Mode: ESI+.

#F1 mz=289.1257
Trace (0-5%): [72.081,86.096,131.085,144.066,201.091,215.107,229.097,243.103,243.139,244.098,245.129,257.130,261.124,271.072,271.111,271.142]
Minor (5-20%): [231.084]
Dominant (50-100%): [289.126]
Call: By mass alone: 144.066 C6H10NO3+, 131.085 C10H11+, 86.096 C5H12N+, 72.081 C4H10N+. It comes off at 3.1 min.

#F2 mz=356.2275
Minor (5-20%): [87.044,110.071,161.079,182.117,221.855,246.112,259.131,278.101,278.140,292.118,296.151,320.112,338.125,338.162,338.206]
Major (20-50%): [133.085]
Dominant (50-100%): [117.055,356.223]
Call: By mass alone: 117.055 C5H9O3+, 87.044 C4H7O2+. It comes off at 3.7 min.

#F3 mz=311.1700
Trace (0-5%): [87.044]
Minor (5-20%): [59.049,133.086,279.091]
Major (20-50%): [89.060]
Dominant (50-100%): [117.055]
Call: Tentatively COC(=O)COCCOCCOCCOCCOCCO or a related isomer (C13H26O8, [M+H]+). Likely class: Carboxylic acids and derivatives. It comes off at 5.3 min.
Ranked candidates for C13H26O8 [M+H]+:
  COC(=O)COCCOCCOCCOCCOCCO (0.38)
  other (0.62)

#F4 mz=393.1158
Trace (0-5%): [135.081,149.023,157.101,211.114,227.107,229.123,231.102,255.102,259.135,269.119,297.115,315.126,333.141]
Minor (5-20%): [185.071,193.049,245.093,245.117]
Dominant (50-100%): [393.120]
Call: By mass alone: 157.101 C12H13+, 135.081 C9H11O+. It comes off at 9.7 min.

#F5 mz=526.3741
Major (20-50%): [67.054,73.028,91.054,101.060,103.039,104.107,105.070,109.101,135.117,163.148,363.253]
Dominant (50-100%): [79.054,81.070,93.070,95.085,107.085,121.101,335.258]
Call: Tentative composition C29H52NO7+. It comes off at 16.6 min.

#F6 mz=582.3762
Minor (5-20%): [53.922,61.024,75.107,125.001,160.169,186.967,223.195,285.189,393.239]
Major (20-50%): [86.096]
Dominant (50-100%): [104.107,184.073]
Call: Likely formula C28H56NO9P ([M+H]+, ion C28H57NO9P+). Likely class: Glycerophospholipids. It comes off at 17.9 min.

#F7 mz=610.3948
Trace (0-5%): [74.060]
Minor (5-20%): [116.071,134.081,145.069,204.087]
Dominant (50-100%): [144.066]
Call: By mass alone: 144.066 C6H10NO3+, 134.081 C5H12NO3+, 116.071 C5H10NO2+. It comes off at 18.0 min.

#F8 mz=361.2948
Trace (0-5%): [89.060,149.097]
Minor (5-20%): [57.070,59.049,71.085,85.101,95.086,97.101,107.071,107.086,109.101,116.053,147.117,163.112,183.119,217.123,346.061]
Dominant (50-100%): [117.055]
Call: Likely formula C20H40O5 ([M+H]+, ion C20H41O5+). It comes off at 20.8 min.

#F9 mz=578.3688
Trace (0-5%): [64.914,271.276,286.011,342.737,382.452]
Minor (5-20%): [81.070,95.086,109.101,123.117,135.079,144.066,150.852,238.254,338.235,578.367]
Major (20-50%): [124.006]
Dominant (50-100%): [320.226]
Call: By mass alone: 144.066 C6H10NO3+, 123.117 C9H15+, 109.101 C8H13+, 95.086 C7H11+, 81.070 C6H9+. It comes off at 21.0 min.

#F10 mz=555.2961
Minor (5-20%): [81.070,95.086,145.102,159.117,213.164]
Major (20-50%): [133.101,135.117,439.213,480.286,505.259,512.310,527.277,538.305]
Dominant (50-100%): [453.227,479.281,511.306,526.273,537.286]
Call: Neutral losses: H2O to 537.286, CO2 to 511.306. By mass alone: 159.117 C12H15+, 145.102 C11H13+, 135.117 C10H15+, 133.101 C10H13+, 81.070 C6H9+. Ranked ion formulas (unconfirmed): C33H39N4O4+, score 0.30. It comes off at 21.2 min.

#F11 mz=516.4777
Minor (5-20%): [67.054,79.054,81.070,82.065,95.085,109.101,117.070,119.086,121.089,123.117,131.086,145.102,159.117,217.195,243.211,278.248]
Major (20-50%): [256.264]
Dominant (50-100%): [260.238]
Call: Probably Cer 34:3;O2, C34H63NO3, as [M+H-H2O]+. It comes off at 21.8 min.

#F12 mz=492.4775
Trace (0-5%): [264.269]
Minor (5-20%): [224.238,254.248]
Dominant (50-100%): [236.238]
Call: A weak lead: Cer 32:1;O2, C32H63NO3, [M+H-H2O]+. It comes off at 21.8 min.

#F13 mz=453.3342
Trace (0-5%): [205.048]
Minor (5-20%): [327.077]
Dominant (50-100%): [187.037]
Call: Likely formula C28H46O3 ([M+Na]+, ion C28H46NaO3+). Another ion of the same compound would help confirm this. It comes off at 23.4 min.

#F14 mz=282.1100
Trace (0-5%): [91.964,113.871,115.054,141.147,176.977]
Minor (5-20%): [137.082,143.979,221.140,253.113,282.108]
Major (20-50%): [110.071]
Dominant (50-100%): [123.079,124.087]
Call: By mass alone: 137.082 C6H9N4+, 124.087 C6H10N3+, 110.071 C5H8N3+. It comes off at 25.4 min.

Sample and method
Source given for the study: environmental samples
Instrument: Q Exactive
Preparation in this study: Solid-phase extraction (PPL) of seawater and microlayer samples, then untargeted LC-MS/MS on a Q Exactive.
Setting: seaspray mesocosm
Extract: solid-phase extraction (PPL)
Material: total organic matter
Data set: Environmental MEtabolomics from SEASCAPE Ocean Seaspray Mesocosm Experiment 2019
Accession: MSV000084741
